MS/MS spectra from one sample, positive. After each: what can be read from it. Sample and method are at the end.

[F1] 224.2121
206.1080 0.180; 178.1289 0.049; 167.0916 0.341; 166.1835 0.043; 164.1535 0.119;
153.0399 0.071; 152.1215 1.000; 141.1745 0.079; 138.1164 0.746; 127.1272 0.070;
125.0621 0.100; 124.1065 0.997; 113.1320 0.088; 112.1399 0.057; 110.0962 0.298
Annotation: Small ions: 113.1320 C8H17+, 110.0962 C7H12N+. Retention time: 36.1 min.

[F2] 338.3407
338.3415 1.000 = C22H44NO+ precursor; 321.3148 0.207 = C22H41O+ loss of NH3; 321.2750 0.050; 303.3048 0.112 = C22H39+ loss of H2O + NH3; 296.8634 0.049;
279.1243 0.038; 257.2661 0.127; 256.2628 0.142 = C16H34NO+ loss of C6H10; 227.0271 0.024; 225.2228 0.025;
211.2039 0.052; 209.2163 0.023; 177.1637 0.038 = C13H21+; 165.1626 0.027; 163.1477 0.060 = C12H19+;
155.1438 0.026 = C10H19O+; 151.1481 0.071 = C11H19+; 149.1324 0.085 = C11H17+; 139.1124 0.022 = C9H15O+; 137.1321 0.121 = C10H17+;
135.1169 0.150 = C10H15+; 128.9529 0.067; 125.1320 0.042 = C9H17+; 125.0963 0.049 = C8H13O+; 123.1164 0.133 = C9H15+;
121.1011 0.167 = C9H13+; 113.0956 0.067 = C7H13O+; 111.1166 0.132 = C8H15+; 111.0802 0.040 = C7H11O+; 110.1045 0.022;
109.1011 0.291 = C8H13+; 107.0859 0.043 = C8H11+; 97.1010 0.196 = C7H13+; 97.0645 0.065 = C6H9O+; 95.0854 0.340 = C7H11+;
93.0694 0.039 = C7H9+
Annotation: Ion C22H44NO+, likely [M+H]+ of C22H43NO; structure open. Retention time: 36.1 min.

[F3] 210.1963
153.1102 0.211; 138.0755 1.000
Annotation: Composition C12H24N3+; not identified further. This scan alone may not settle the call. Some main peaks are unassigned, so the spectrum may be mixed. Retention time: 36.2 min.

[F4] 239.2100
239.2115 1.000 = C14H27N2O+ precursor; 222.1849 0.146 = C14H24NO+ loss of NH3; 221.2010 0.094 = C14H25N2+ loss of H2O; 196.1693 0.127 = C12H22NO+ loss of C2H5N; 182.1537 0.369 = C11H20NO+ loss of C3H7N;
178.1588 0.031 = C12H20N+ loss of C2H7NO; 164.1432 0.066 = C11H18N+ loss of C3H9NO; 140.1261 0.015; 139.1116 0.060 = C9H15O+; 138.1275 0.068 = C9H16N+;
127.1308 0.019; 126.1276 0.017 = C8H16N+; 125.0960 0.045 = C8H13O+; 124.1119 0.080 = C8H14N+; 98.0964 0.044 = C6H12N+
Annotation: Ion C14H27N2O+, likely [M+H]+ of C14H26N2O; structure open. Retention time: 36.2 min.

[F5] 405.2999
387.3554 0.084; 387.3307 0.078; 386.3416 0.069; 363.3624 0.044; 335.2469 0.041;
258.2635 0.043; 181.1219 0.058 = C11H17O2+; 177.0906 0.101 = C11H13O2+; 174.0783 0.040; 163.1105 0.055;
153.0899 0.064 = C9H13O2+; 151.1479 0.080 = C11H19+; 149.1323 0.102 = C11H17+; 149.0605 0.060; 149.0229 1.000 = C8H5O3+;
144.9230 0.042; 139.0739 0.061; 137.1319 0.101 = C10H17+; 137.0957 0.119 = C9H13O+; 135.1171 0.141 = C10H15+;
125.0958 0.068 = C8H13O+; 123.1165 0.203 = C9H15+; 123.0797 0.083 = C8H11O+; 121.1009 0.142 = C9H13+; 117.9313 0.041;
111.1165 0.127 = C8H15+; 110.0607 0.074; 109.1008 0.276 = C8H13+; 107.0855 0.085 = C8H11+; 97.1008 0.133 = C7H13+;
95.0853 0.188 = C7H11+
Annotation: Ion formula probably C25H41O4+. Retention time: 36.4 min.

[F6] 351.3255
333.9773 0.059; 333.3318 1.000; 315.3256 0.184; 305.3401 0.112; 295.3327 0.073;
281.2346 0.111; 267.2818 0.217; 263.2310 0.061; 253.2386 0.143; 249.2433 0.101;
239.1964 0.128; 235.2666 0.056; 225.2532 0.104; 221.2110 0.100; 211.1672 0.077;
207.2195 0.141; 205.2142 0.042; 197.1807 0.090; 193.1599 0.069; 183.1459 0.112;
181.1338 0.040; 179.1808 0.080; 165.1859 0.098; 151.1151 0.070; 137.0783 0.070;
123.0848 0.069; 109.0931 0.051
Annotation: Composition C23H43O2+; not identified further. This scan alone may not settle the call. Some main peaks are unassigned, so the spectrum may be mixed. Retention time: 36.4 min.

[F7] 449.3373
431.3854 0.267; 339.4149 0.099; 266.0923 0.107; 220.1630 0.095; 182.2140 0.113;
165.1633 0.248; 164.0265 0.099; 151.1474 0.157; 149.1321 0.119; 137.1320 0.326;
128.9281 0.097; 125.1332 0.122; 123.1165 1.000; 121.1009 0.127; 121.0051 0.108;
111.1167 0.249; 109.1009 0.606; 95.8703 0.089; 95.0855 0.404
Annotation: Small ions: 165.1633 C12H21+, 151.1474 C11H19+, 149.1321 C11H17+, 137.1320 C10H17+, 123.1165 C9H15+, 121.1009 C9H13+, 111.1167 C8H15+, 109.1009 C8H13+, 95.0855 C7H11+. Retention time: 36.5 min.

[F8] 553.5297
544.7404 0.103; 534.6028 0.144; 522.9513 0.101; 373.3100 0.104; 337.3708 0.101;
297.3362 0.168; 296.3305 1.000 = C20H42N+; 272.9821 0.098; 253.2344 0.211; 252.2309 0.196 = C16H30NO+;
210.2701 0.101; 128.9525 0.148; 120.9398 0.108; 109.1006 0.141 = C8H13+; 106.8886 0.131
Annotation: Ion formula probably C34H69N2O3+. Retention time: 36.6 min.

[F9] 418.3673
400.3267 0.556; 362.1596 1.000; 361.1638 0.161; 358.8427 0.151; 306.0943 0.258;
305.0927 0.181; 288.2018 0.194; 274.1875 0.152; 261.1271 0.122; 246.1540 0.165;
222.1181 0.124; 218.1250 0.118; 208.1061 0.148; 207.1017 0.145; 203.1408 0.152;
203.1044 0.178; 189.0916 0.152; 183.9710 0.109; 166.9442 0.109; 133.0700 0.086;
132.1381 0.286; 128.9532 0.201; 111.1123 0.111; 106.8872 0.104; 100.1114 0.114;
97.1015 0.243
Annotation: Ion formula probably C27H48NO2+. Retention time: 36.8 min.

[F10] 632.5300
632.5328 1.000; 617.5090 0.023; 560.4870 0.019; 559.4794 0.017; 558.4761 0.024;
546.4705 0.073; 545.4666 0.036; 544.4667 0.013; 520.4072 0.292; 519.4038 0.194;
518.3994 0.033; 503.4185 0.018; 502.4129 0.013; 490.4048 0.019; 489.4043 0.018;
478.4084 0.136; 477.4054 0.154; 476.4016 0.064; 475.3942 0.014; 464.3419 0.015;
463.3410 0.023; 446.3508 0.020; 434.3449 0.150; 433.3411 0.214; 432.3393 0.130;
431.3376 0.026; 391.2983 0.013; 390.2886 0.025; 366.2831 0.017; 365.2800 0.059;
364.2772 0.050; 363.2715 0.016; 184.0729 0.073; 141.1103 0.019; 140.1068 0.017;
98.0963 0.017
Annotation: Small ions: 140.1068 C8H14NO+, 98.0963 C6H12N+. Retention time: 36.9 min.

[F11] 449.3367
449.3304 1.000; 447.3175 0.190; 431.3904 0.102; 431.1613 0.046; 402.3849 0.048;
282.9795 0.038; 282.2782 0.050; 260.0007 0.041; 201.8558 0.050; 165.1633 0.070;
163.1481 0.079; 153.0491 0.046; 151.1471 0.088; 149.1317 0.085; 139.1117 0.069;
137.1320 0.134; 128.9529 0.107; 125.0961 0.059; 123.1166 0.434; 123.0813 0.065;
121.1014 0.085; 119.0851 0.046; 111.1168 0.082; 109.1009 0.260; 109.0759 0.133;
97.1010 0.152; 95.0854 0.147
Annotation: Small ions: 165.1633 C12H21+, 163.1481 C12H19+, 149.1317 C11H17+, 139.1117 C9H15O+, 137.1320 C10H17+, 125.0961 C8H13O+, 123.1166 C9H15+, 121.1014 C9H13+, 119.0851 C9H11+, 111.1168 C8H15+, 109.1009 C8H13+, 109.0759 C6H9N2+, 97.1010 C7H13+, 95.0854 C7H11+. Retention time: 37.5 min.

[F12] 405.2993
177.1646 0.053; 153.0905 0.046 = C9H13O2+; 151.1482 0.043 = C11H19+; 151.1113 0.045 = C10H15O+; 149.1329 0.050 = C11H17+;
149.0593 0.059 = C9H9O2+; 149.0229 1.000 = C8H5O3+; 137.1327 0.055 = C10H17+; 137.0959 0.052 = C9H13O+; 135.1163 0.046 = C10H15+;
128.9531 0.040; 123.1166 0.143 = C9H15+; 123.0803 0.049 = C8H11O+; 121.1011 0.113 = C9H13+; 119.0855 0.041 = C9H11+;
111.1172 0.048 = C8H15+; 109.1011 0.155 = C8H13+; 109.0649 0.054 = C7H9O+; 107.0850 0.077 = C8H11+; 97.1013 0.066 = C7H13+;
95.0853 0.141 = C7H11+; 93.0694 0.045 = C7H9+
Annotation: Ion formula probably C25H41O4+. This scan alone may not settle the call. Retention time: 37.6 min.

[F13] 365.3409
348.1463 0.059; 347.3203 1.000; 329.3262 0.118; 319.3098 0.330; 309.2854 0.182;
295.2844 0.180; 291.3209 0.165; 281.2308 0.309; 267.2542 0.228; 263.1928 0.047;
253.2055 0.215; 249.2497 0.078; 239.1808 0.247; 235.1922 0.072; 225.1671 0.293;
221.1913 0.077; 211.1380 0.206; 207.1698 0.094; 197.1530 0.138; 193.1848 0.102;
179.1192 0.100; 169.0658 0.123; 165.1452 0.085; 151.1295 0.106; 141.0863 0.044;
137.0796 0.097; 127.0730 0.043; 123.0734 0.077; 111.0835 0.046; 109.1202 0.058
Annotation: Composition C24H45O2+; not identified further. This scan alone may not settle the call. Some main peaks are unassigned, so the spectrum may be mixed. Retention time: 37.7 min.

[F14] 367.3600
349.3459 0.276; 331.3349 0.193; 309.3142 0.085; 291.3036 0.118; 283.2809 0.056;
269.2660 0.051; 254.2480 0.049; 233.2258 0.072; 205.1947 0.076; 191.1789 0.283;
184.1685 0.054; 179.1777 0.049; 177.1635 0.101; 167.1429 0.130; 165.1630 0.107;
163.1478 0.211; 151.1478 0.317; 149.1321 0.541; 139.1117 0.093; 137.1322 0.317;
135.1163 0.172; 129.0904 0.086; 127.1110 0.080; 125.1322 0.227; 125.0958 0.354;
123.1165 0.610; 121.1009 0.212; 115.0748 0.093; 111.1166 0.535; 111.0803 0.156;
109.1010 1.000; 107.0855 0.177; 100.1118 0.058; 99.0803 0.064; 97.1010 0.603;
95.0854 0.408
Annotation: Small ions: 167.1429 C11H19O+, 165.1630 C12H21+, 163.1478 C12H19+, 151.1478 C11H19+, 149.1321 C11H17+, 139.1117 C9H15O+, 137.1322 C10H17+, 135.1163 C10H15+, 125.1322 C9H17+, 125.0958 C8H13O+, 123.1165 C9H15+, 121.1009 C9H13+, 111.1166 C8H15+, 111.0803 C7H11O+, 109.1010 C8H13+, 107.0855 C8H11+, 100.1118 C6H14N+, 99.0803 C6H11O+, 97.1010 C7H13+, 95.0854 C7H11+. Retention time: 37.8 min.

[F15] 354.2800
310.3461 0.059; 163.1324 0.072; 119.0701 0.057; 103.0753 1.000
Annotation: Small ions: 163.1324 C8H19O3+, 119.0701 C5H11O3+, 103.0753 C5H11O2+. Retention time: 37.9 min.

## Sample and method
Species: Homo sapiens
Acquired on: LTQ Orbitrap Velos
Preparation in this study: MPLEx chloroform/methanol extraction; lipid (organic) phase analysed by LC-MS/MS on LTQ Orbitrap Velos, positive mode, HSS T3 column.
Extract: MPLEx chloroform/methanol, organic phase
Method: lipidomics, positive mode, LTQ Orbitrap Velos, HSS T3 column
Treatment: icMERS-CoV infection
Material: primary human airway epithelial cells
Time: 0 h
Dataset: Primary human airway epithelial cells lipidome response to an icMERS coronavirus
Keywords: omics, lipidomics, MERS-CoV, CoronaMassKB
